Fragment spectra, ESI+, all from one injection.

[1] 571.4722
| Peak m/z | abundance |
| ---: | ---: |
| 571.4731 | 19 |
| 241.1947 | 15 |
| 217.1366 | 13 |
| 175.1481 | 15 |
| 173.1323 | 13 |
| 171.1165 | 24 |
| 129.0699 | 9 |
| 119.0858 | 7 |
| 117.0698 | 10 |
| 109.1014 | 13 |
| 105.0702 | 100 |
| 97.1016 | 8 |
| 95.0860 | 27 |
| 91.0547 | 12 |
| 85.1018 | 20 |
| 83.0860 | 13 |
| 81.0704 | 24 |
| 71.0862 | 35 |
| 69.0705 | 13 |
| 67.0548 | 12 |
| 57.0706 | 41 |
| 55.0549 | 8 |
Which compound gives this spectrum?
Ion formula probably C37H63O4+. Observed at 13.9 min.

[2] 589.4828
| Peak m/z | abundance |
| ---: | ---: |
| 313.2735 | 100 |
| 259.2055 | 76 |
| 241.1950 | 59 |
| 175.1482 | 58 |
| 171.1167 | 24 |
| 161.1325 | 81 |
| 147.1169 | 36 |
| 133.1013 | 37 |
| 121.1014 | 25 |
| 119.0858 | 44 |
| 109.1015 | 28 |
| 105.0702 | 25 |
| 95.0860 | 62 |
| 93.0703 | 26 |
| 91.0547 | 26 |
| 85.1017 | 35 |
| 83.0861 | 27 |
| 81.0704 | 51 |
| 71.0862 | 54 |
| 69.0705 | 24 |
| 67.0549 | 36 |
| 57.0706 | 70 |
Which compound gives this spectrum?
Main product ions: 241.1950 C18H25+, 175.1482 C13H19+, 161.1325 C12H17+, 95.0860 C7H11+, 71.0862 C5H11+, 57.0706 C4H9+. Ion formula C37H65O5+; adduct and structure open. Class: Glycerolipids. Observed at 13.9 min.

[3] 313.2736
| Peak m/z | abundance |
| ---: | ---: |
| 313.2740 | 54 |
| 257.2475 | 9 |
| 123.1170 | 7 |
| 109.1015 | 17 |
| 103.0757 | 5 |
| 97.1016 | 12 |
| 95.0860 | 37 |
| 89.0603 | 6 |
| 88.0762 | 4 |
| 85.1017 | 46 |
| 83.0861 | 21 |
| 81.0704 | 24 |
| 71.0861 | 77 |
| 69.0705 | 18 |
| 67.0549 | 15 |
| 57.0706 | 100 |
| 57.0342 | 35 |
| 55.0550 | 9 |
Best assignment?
Likely the lipid MG 16:0 (C19H38O4, [M+H-H2O]+). Observed at 13.9 min.

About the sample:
Sample origin: Synechococcus sp. PCC 7502
Mass spectrometer: Q Exactive HF
Study design: A panel of cyanobacterial strains was grown and sampled as culture supernatant (solid-phase extracted) and as cell pellet extract for non-targeted LC-MS/MS metabolomics. The study supports a native metabolomics screen for chymotrypsin-binding protease inhibitors. Blanks, a medium control and a QC are included.
Material: cell pellet
Method: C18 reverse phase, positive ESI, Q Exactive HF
Extract: methanol-water (4:1)
Title: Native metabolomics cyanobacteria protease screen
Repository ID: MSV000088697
